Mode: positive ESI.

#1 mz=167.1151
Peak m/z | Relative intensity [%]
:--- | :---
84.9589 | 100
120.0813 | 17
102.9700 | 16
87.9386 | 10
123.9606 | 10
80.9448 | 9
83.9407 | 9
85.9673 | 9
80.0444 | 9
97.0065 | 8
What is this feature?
No annotation. Eluted at 67 s.

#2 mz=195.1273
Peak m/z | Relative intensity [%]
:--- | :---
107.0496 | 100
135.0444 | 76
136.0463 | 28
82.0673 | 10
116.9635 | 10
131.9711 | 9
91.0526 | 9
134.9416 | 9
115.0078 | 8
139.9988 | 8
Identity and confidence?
Not annotated. Eluted at 319 s.

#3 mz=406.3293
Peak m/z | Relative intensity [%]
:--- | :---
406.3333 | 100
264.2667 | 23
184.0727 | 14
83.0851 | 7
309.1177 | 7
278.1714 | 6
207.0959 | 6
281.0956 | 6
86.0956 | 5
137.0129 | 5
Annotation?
By mass alone: 86.0956 C5H12N+, 83.0851 C6H11+. Eluted at 409 s.

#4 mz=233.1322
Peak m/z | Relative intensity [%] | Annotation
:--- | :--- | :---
218.1105 | 100 | 
233.1329 | 76 | C18H17+ precursor
91.0543 | 75 | C7H7+
105.0703 | 67 | C8H9+
191.0856 | 66 | C15H11+ (C3H6 lost)
203.0854 | 44 | C16H11+ (C2H6 lost)
117.0704 | 39 | C9H9+
204.0916 | 37 | 
205.0992 | 35 | 
192.0927 | 26 | C15H12+•
Annotation?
Ion formula C18H17+; adduct and structure open. (p = 1.00). Eluted at 226 s.
Candidates, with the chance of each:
  C=CC=C1c2ccccc2CCc2ccccc21 as [M+H]+ (11%)
  OCCC=C1c2ccccc2CCc2ccccc21 as [M+H-H2O]+ (3%)
  not listed (86%)

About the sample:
Mass spectrometer: maXis
Study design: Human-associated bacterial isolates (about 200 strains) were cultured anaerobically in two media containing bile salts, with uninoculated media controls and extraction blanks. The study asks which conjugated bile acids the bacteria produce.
Method: polar C18 reverse phase, positive ESI, maXis Q-ToF
Run type: pooled QC
Dataset: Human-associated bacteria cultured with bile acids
